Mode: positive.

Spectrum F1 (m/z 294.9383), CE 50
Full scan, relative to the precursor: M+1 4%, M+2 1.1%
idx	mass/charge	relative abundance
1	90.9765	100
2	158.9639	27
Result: Likely inorganic or metal-containing ion. Elutes at 514 s.

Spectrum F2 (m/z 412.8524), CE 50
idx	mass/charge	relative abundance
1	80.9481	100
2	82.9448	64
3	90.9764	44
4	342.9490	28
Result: Likely inorganic or metal-containing ion. This scan alone may not settle the call. Elutes at 514 s.

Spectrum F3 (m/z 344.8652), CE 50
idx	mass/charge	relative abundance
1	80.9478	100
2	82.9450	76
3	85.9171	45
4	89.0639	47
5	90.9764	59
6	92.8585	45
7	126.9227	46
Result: Likely inorganic or metal-containing ion. This scan alone may not settle the call. Elutes at 514 s.

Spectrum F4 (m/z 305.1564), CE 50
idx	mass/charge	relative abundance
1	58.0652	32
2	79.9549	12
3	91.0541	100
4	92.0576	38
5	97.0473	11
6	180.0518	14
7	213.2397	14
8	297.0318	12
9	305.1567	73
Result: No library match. No formula scored well. By mass alone: 91.0541 C7H7+, 58.0652 C3H8N+. Possible markers: 91.0541 (benzyl or tropylium). The spectrum may be mixed. Elutes at 514 s.

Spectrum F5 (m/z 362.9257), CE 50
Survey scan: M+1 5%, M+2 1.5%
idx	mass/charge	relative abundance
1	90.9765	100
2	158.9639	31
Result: Likely salt cluster ion: C5H5O10Na6+. Elutes at 515 s.

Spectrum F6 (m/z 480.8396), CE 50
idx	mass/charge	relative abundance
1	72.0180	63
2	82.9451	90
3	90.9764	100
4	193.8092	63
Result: Likely inorganic or metal-containing ion. Elutes at 515 s.

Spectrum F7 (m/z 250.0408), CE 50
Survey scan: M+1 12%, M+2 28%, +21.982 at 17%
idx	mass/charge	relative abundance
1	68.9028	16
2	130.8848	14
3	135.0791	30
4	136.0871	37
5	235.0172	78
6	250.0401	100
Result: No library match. Candidate ion formulas, none certain: C8H13ClN3O2S+ 0.20. Elutes at 516 s.

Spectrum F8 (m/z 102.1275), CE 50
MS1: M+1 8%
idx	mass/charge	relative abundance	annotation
1	43.3886	5
2	45.4794	6
3	58.0653	5	C3H8N+
4	59.8754	6
5	74.0966	13	C4H12N+
6	102.1276	100	precursor
Result: C6H16N+; most likely C6H15N as [M+H]+. No structure assigned. Likely class: Organonitrogen compounds. Elutes at 516 s.
Ranked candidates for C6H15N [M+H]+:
Triethylamine, CCN(CC)CC, p=0.50
none of these, p=0.50

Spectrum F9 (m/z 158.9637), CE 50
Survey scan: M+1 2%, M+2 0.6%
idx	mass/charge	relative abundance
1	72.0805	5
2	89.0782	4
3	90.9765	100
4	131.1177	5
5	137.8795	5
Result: Likely inorganic or metal-containing ion. Elutes at 517 s.

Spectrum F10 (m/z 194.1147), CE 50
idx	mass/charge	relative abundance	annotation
1	58.0650	28	C3H8N+
2	60.9568	5
3	107.0495	21	C7H7O+
4	135.0440	100	C8H7O2+
5	153.1494	5
6	166.0625	6
7	194.1171	47	precursor
Result: C11H16NO2+; most likely C11H15NO2 as [M+H]+. No structure assigned. Elutes at 518 s.
Ranked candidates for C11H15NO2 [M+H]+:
Butyl 4-aminobenzoate, CCCCOC(=O)c1ccc(N)cc1, p=0.28
pentyl pyridine-4-carboxylate, CCCCCOC(=O)c1ccncc1, p=0.05
none of these, p=0.67

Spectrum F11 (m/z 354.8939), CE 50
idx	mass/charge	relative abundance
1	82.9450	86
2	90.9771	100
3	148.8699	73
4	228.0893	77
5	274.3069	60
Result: Likely inorganic or metal-containing ion. Elutes at 519 s.

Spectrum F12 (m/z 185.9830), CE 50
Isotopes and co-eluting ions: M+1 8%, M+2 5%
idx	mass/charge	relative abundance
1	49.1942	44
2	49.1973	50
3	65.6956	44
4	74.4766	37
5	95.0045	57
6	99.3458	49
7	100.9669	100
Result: Likely inorganic or metal-containing ion. This scan alone may not settle the call. Elutes at 520 s.

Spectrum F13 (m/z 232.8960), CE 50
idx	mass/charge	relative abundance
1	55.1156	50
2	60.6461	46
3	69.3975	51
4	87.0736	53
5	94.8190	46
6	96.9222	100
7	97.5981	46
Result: Likely salt cluster ion: C2O2ClF3Na2K+. This scan alone may not settle the call. Elutes at 522 s.

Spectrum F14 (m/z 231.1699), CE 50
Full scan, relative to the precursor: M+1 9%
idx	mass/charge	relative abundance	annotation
1	77.8940	45
2	84.0809	100	C5H10N+
3	123.8490	45
4	231.1692	66	precursor
Result: Tentative composition C11H23N2O3+. Likely class: Carboxylic acids and derivatives. Elutes at 523 s.

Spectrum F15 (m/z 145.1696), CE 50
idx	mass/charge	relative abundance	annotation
1	58.0649	100	C3H8N+
2	72.0808	53	C4H10N+
3	100.1122	55	C6H14N+
4	121.9667	22
Result: C8H21N2+; most likely C8H20N2 as [M+H]+. No structure assigned. The spectrum may be mixed. Elutes at 523 s.

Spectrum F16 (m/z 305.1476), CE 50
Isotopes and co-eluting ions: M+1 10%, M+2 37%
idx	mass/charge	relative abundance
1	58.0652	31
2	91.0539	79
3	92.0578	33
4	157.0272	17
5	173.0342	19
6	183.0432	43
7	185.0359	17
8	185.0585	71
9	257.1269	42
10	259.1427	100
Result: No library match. No formula scored well. Mass differences fit CH2O2 to 259.1427. By mass alone: 91.0539 C7H7+, 58.0652 C3H8N+. Possible markers: 91.0539 (benzyl or tropylium). Elutes at 524 s.

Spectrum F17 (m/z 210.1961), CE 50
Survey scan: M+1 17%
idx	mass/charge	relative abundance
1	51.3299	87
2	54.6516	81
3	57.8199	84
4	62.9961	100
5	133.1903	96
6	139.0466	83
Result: Tentative composition C12H24N3+. This scan alone may not settle the call. Some main peaks are unassigned, so the spectrum may be mixed. Elutes at 524 s.

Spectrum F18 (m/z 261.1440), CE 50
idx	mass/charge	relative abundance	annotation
1	84.0445	100	C4H6NO+
2	86.0966	100	C5H12N+
3	109.0544	33
4	122.8458	34
Result: [M+H]+ of C11H20N2O5; a weak lead is Glu-Leu, CC(C)CC(NC(=O)C(N)CCC(=O)O)C(=O)O or something close to it. Likely class: Carboxylic acids and derivatives. The spectrum may be mixed. Elutes at 525 s.
Ranked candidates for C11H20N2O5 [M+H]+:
gamma-Glutamylleucine, CC(C)CC(NC(=O)CCC(N)C(=O)O)C(=O)O, p=0.29
gamma-Glu-Ile, CCC(C)C(NC(=O)CCC(N)C(=O)O)C(=O)O, p=0.10
2-[[(4S)-4-amino-4-carboxybutanoyl]amino]hexanoic acid, CCCCC(NC(=O)CCC(N)C(=O)O)C(=O)O, p=0.07
Glu-Leu, CC(C)CC(NC(=O)C(N)CCC(=O)O)C(=O)O, p=0.06
none of these, p=0.48

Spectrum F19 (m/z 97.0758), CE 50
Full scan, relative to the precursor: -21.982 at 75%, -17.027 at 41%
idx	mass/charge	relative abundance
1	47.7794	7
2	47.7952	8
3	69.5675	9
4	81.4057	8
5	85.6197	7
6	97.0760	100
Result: Composition C5H9N2+; not identified further. This scan alone may not settle the call. Elutes at 525 s.

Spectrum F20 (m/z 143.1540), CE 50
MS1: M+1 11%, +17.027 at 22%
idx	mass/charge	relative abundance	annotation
1	55.0540	22	C4H7+
2	72.0808	44	C4H10N+
3	94.1804	10
4	100.1120	100	C6H14N+
Result: Composition C8H19N2+; not identified further. Elutes at 526 s.

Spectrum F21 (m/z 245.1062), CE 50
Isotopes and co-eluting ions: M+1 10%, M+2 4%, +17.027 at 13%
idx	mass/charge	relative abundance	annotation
1	56.9573	18
2	106.8494	24
3	113.1072	39	C6H13N2+
4	125.0174	22	C5H5N2S+
5	161.9292	21
6	184.0900	100	C8H14N3S+
7	203.0315	19
Result: Composition C9H17N4O2S+; not identified further. This scan alone may not settle the call. Elutes at 526 s.

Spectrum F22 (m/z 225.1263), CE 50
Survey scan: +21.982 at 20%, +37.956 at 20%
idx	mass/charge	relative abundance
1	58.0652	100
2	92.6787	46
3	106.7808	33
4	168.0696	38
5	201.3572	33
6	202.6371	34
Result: Composition C8H21N2O3S+; not identified further. Some main peaks are unassigned, so the spectrum may be mixed. Elutes at 529 s.

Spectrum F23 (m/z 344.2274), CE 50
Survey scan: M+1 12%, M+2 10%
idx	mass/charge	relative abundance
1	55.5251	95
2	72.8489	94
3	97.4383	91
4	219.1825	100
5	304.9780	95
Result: Tentative composition C14H34NO8+. This scan alone may not settle the call. Some main peaks are unassigned, so the spectrum may be mixed. Elutes at 531 s.

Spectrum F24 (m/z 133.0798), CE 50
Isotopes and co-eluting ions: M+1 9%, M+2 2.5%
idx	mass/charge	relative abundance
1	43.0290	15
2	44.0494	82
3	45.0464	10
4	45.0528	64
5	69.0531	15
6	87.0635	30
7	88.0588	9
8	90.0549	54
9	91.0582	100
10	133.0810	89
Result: Composition C4H10N3O2+; not identified further. What was isolated is the M+1 isotope of that ion. Elutes at 532 s.

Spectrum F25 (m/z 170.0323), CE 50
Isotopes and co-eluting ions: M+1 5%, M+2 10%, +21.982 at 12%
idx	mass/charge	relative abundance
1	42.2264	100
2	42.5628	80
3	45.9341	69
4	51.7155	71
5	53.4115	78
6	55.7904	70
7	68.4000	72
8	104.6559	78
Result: Composition C4H9KN3O2+; not identified further. Another ion of the same compound would help confirm this. Some main peaks are unassigned, so the spectrum may be mixed. Elutes at 532 s.

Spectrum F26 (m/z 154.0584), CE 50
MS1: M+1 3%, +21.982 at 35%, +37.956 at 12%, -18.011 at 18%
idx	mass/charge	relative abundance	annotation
1	45.0920	7
2	58.6826	7
3	69.7470	6
4	71.5350	7
5	73.7460	6
6	124.7236	7
7	136.0479	100	C4H7N3NaO+
Result: Composition C4H9N3NaO2+; not identified further. This scan alone may not settle the call. Elutes at 532 s.
Ranked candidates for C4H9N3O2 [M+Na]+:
Creatine, CN(CC(=O)O)C(=N)N, p=0.14
3-Guanidinopropionic acid, NC(N)=NCCC(=O)O, p=0.04
none of these, p=0.82

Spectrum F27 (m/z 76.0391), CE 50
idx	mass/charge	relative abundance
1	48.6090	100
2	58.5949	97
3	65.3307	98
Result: Tentative composition C2H6NO2+. This scan alone may not settle the call. Some main peaks are unassigned, so the spectrum may be mixed. Elutes at 532 s.

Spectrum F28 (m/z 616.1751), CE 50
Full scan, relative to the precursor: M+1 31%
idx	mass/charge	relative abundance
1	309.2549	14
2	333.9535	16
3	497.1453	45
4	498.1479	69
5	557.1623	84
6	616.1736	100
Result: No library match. Candidate ion formulas, none certain: C24H36NNaO14P+ 0.14. Elutes at 534 s.

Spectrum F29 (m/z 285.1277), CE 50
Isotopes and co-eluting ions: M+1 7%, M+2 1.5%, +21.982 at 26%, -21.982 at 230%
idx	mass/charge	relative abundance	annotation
1	66.8980	6
2	136.0479	100	C4H7N3NaO+
3	141.0602	7
4	145.8137	9
5	154.0587	47	C4H9N3NaO2+
Result: [2M+Na]+ of C4H9N3O2; best candidate, uncertain: Creatine, CN(CC(=O)O)C(=N)N. Likely class: Carboxylic acids and derivatives. Another ion of the same compound would help confirm this. Elutes at 534 s.

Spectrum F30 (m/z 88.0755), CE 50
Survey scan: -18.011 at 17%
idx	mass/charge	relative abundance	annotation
1	43.0178	28	C2H3O+
2	70.0651	56	C4H8N+
3	88.0755	100	precursor
Result: C4H10NO+; most likely C4H9NO as [M+H]+. No structure assigned. Elutes at 534 s.
Ranked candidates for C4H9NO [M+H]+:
Dimethylacetamide, CC(=O)N(C)C, p=0.24
3-aminobutan-2-one, CC(=O)C(C)N, p=0.07
pyrrolidin-3-ol, OC1CCNC1, p=0.04
2-(1-Aziridinyl)ethanol, OCCN1CC1, p=0.03
none of these, p=0.62

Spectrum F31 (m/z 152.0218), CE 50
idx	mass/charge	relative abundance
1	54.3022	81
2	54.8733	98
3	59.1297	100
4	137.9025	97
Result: Composition C4H7KN3O+; not identified further. Another ion of the same compound would help confirm this. Some main peaks are unassigned, so the spectrum may be mixed. Elutes at 535 s.

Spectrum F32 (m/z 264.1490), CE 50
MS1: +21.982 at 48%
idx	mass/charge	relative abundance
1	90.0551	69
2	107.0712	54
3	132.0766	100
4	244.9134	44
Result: Composition C8H19N6O4+; not identified further. What was isolated is the M+1 isotope of that ion. Elutes at 535 s.

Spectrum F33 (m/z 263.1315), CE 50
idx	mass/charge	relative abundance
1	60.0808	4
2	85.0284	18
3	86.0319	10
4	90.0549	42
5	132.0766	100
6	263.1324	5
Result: Composition C11H20NO6+; not identified further. What was isolated is the M+1 isotope of that ion. The spectrum may be mixed. Elutes at 535 s.

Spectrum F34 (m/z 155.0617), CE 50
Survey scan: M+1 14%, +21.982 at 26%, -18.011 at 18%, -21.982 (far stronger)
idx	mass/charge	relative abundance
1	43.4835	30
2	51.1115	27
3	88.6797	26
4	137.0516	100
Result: Composition C4H9N3NaO2+; not identified further. What was isolated is the M+1 isotope of that ion. Elutes at 536 s.

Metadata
Source: Homo sapiens (uninfected)
Instrument: Thermo Orbitrap Exploris 240
Time: 12 h
Health: uninfected
Material: red blood cells
Treatment: vehicle (DMSO)
Run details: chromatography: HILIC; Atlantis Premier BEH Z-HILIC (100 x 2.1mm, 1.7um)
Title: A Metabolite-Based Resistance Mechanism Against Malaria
